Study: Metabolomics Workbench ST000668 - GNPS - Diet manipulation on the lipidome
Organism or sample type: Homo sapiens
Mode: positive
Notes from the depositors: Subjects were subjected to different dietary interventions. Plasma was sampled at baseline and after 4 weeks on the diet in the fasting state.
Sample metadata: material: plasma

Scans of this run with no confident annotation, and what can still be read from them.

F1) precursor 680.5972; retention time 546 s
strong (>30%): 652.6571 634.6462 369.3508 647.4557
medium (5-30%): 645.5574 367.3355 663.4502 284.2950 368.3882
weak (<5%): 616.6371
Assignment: The ion is C45H78NO3+. Some main peaks are unassigned, so the spectrum may be mixed.

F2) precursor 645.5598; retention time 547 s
strong (>30%): 369.3509 [C27H45+] 645.5651 [C45H73O2+ precursor]
medium (5-30%): 147.1165 [C11H15+] 243.2077 135.1173 [C10H15+] 161.1290 189.1604 367.3257 149.1284 121.1026
Assignment: A weak lead: CE 18:4, C45H72O2, [M+H]+. A better scan would help confirm this. (p = 0.53)

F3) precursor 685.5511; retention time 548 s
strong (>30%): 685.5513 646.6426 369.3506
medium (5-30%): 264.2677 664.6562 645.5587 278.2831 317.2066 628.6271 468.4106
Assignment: Best ion formula, uncertain: C45H74NaO3+. A better scan would help confirm this.

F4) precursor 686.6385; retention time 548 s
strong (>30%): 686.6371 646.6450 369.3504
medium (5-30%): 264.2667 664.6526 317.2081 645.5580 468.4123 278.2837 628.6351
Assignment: Likely the lipid Cer 43:1;O2 (C43H85NO3, [M+Na]+). Another ion of the same compound would help confirm this. (p = 0.86)

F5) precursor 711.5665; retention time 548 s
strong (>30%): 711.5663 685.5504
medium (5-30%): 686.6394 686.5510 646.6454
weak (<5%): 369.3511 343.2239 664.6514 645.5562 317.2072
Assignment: The ion is C47H76NaO3+. Another ion of the same compound would help confirm this.

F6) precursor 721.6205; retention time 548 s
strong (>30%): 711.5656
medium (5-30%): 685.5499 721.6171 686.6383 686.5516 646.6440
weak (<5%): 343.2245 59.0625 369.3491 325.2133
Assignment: Best ion formula, uncertain: C47H81N2O3+. Another ion of the same compound would help confirm this. Some main peaks are unassigned, so the spectrum may be mixed.

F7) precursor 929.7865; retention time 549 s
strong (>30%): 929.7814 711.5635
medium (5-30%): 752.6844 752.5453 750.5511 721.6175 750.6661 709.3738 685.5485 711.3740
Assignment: Best ion formula, uncertain: C57H105N2O7+. Another ion of the same compound would help confirm this.

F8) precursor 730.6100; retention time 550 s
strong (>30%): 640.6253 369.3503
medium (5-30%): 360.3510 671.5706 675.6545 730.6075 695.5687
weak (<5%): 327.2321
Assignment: The ion is C49H80NO3+. Some main peaks are unassigned, so the spectrum may be mixed.

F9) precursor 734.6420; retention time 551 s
strong (>30%): 369.3505 [C27H45+] 640.6241 734.6393 [C49H84NO3+ precursor]
medium (5-30%): 730.6099 671.5683 360.3491 [C21H46NO3+] 695.5728 675.6594
weak (<5%): 716.6332 [C49H82NO2+ (loss of H2O)] 161.1310
Assignment: A weak lead: CE 22:4;O, C49H80O3, [M+NH4]+. (p = 0.55)

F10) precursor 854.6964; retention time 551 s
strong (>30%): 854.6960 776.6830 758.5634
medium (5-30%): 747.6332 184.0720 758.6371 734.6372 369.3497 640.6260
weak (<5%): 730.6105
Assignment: Best ion formula, uncertain: C50H97NO7P+. A better scan would help confirm this.

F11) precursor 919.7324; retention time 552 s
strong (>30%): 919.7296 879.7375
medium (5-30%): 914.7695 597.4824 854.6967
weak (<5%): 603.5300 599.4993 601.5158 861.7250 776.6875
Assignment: Best ion formula, uncertain: C57H100NaO7+.

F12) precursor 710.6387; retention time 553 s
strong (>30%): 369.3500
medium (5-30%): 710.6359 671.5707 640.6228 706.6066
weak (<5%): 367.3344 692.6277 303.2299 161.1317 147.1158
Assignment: Tentative formulas, best first: C47H84NO3+ 0.63. Assuming C47H84NO3+: fragments: 369.3500 C27H45+, 367.3344 C27H43+.

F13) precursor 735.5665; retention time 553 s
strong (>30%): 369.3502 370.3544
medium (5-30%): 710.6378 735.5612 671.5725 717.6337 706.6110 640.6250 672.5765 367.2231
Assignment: A weak lead: CE 22:6;O, C49H76O3, [M+Na]+. Another ion of the same compound would help confirm this. (p = 0.63)

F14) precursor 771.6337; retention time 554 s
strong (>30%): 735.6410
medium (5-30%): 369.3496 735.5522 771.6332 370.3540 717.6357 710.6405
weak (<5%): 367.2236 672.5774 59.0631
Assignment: Best ion formula, uncertain: C44H88N2O6P+. A better scan would help confirm this.

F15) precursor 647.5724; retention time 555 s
strong (>30%): 367.3345 [C27H43+] 647.5740 [C45H75O2+ precursor]
medium (5-30%): 360.3506 369.3503 [C27H45+] 159.1151 145.1008 [C11H13+] 279.2321 [C18H31O2+]
weak (<5%): 147.1166 [C11H15+] 133.1019 359.2928
Assignment: Likely the lipid CE 18:3 (C45H74O2, [M+H]+). (p = 0.89)

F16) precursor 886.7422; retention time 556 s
strong (>30%): 687.5623 680.6176 [C42H82NO5+] 723.6330 [C48H83O4+] 869.7154 [C55H97O7+ (loss of NH3)]
medium (5-30%): 716.6890 [C47H90NO3+] 886.7468 [C55H100NO7+ precursor] 745.7378 [C50H97O3+] 613.4804 [C39H65O5+] 575.4996 [C37H67O4+] 589.4828 [C37H65O5+]
Assignment: The ion is C55H100NO7+. A better scan would help confirm this. (p = 0.93)

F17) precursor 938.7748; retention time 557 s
strong (>30%): 938.7759 [C57H105NNaO7+ precursor] 903.7397 855.7386 601.5170 577.5165 912.7610 575.5007 877.7239 [C55H98NaO6+ (loss of C2H7NO)] 895.7344 [C55H100NaO7+ (loss of C2H5N)] 890.7737
Assignment: Best ion formula, uncertain: C57H105NNaO7+. Another ion of the same compound would help confirm this. (p = 0.51)

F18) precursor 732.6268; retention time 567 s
strong (>30%): 369.3508 [C27H45+] 642.6302 732.6225 [C49H82NO3+ precursor]
medium (5-30%): 697.5860 [C49H77O2+ (loss of H2O + NH3)] 319.2259 [C20H31O3+] 607.5658 184.0729
weak (<5%): 161.1320 329.2458 367.3370
Assignment: A weak lead: CE 22:5;O, C49H78O3, [M+NH4]+. A better scan would help confirm this. (p = 0.65)

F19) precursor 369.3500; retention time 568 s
strong (>30%): 369.3497 [C27H45+ precursor]
medium (5-30%): 367.3355 147.1172 [C11H15+] 135.1160 [C10H15+] 161.1315 [C12H17+] 133.1000 [C10H13+] 145.1011 [C11H13+] 149.1315 [C11H17+] 203.1759 159.1155 [C12H15+]
Assignment: The ion is C27H45+. (p = 1.00)

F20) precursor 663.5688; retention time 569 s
strong (>30%): 369.3521 [C27H45+]
medium (5-30%): 295.2262 [C18H31O3+] 663.5677 [C45H75O3+ precursor] 277.2159 [C18H29O2+] 647.5717
weak (<5%): 367.3354 161.1321 147.1163 135.1169
Assignment: Likely formula C45H74O3 ([M+H]+, ion C45H75O3+). (p = 1.00).
Chance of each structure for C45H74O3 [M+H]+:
- 14% CCCCCc1oc(CCCCCCC(=O)OC2CCC3(C)C(=CCC4C3CCC3(C)C(C(C)CCCC(C)C)CCC43)C2)c(C)c1C
- 86% none of these

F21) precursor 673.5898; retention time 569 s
strong (>30%): 369.3509 [C27H45+]
medium (5-30%): 295.2266 663.5684 277.2152 [C18H29O2+] 673.5886 [C47H77O2+ precursor] 647.5742 [C45H75O2+ (loss of C2H2)]
weak (<5%): 367.3343 161.1320 147.1173 215.1797
Assignment: A weak lead: CE 20:4, C47H76O2, [M+H]+. (p = 0.59)

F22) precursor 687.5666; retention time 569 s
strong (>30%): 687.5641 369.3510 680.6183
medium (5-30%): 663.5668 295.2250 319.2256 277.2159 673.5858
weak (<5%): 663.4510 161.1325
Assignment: Best ion formula, uncertain: C47H75O3+. Another ion of the same compound would help confirm this.

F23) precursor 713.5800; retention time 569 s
strong (>30%): 687.5651 713.5814 [C47H78NaO3+ precursor] 680.6170 369.3510
medium (5-30%): 663.5643 319.2235 295.2273 [C18H31O3+]
weak (<5%): 663.4493 277.2177 345.2388
Assignment: Best ion formula, uncertain: C47H78NaO3+. Another ion of the same compound would help confirm this. (p = 0.69)

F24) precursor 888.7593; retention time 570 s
strong (>30%): 750.6696 713.5762
medium (5-30%): 888.7585 [C55H102NO7+ precursor] 687.5652 871.7343 [C55H99O7+ (loss of NH3)] 774.6685 [C52H88NO3+] 680.6179 [C42H82NO5+] 615.4934 [C39H67O5+] 589.4783 [C37H65O5+] 577.5148 [C37H69O4+]
Assignment: Best ion formula, uncertain: C55H102NO7+.

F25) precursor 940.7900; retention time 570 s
strong (>30%): 940.7935 [C59H106NO7+ precursor] 905.7575 [C59H101O6+ (loss of H2O + NH3)] 881.7535 [C57H101O6+ (loss of C2H5NO)] 603.5331 [C39H71O4+] 916.7915 577.5161 [C37H69O4+]
medium (5-30%): 914.7751 [C57H104NO7+ (loss of C2H2)] 623.5003 [C41H67O4+] 879.7375 [C57H99O6+ (loss of C2H7NO)] 750.6721 [C50H88NO3+]
Assignment: Best ion formula, uncertain: C59H106NO7+. A better scan would help confirm this. (p = 0.81)

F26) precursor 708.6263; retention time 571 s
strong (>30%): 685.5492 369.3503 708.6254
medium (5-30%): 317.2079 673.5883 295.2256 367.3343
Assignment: Likely formula C47H78O3 ([M+NH4]+, ion C47H82NO3+). Some main peaks are unassigned, so the spectrum may be mixed.

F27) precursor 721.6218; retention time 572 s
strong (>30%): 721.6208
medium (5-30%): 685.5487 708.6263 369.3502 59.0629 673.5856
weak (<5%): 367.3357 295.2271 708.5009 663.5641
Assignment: Best ion formula, uncertain: C47H81N2O3+. Another ion of the same compound would help confirm this.

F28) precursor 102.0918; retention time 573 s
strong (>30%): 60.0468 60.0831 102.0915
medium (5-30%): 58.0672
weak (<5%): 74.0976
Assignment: Best ion formula, uncertain: C5H12NO+.

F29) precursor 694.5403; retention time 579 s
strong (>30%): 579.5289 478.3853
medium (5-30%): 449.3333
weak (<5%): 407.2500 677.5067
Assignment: Best ion formula, uncertain: C37H77NO8P+.

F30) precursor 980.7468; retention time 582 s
strong (>30%): 963.7228 [C58H100NaO9+ (loss of NH3)] 980.7471 [C58H103NNaO9+ precursor]
medium (5-30%): 655.4894 291.2308
weak (<5%): 347.2567
Assignment: Best ion formula, uncertain: C58H103NNaO9+. Another ion of the same compound would help confirm this. (p = 0.67)

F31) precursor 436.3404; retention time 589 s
strong (>30%): 149.0225 [C8H5O3+] 429.3710 436.3373 [C26H46NO4+ precursor] 391.2838 [C24H39O4+ (loss of C2H7N)]
medium (5-30%): 165.0860 279.1641 167.0335 [C8H7O4+] 429.3914 429.2777 71.0883
Assignment: Likely formula C26H42O4 ([M+NH4]+, ion C26H46NO4+). A better scan would help confirm this. (p = 0.88)

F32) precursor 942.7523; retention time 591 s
strong (>30%): 868.7317 886.7416 942.7592 [C61H100NO6+ precursor] 575.4995 [C37H67O4+]
medium (5-30%): 577.5146 [C37H69O4+] 597.4844 [C39H65O4+] 907.7671 869.7155 571.4684 [C37H63O4+] 851.7018
Assignment: Best ion formula, uncertain: C61H100NO6+. (p = 0.88)

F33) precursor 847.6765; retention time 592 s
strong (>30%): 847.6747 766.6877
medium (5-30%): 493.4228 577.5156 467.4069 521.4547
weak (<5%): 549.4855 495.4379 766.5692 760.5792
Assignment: Best ion formula, uncertain: C53H92NaO6+.

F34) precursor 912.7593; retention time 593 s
strong (>30%): 912.7615 [C57H102NO7+ precursor] 909.7581 601.5154 [C39H69O4+] 847.6718
medium (5-30%): 603.5297 [C39H71O4+] 883.7408 [C56H99O7+ (loss of CH3N)] 895.7319 [C57H99O7+ (loss of NH3)]
weak (<5%): 766.6866 613.4788 [C39H65O5+] 625.5150 [C41H69O4+]
Assignment: Best ion formula, uncertain: C57H102NO7+. A better scan would help confirm this. (p = 0.77)
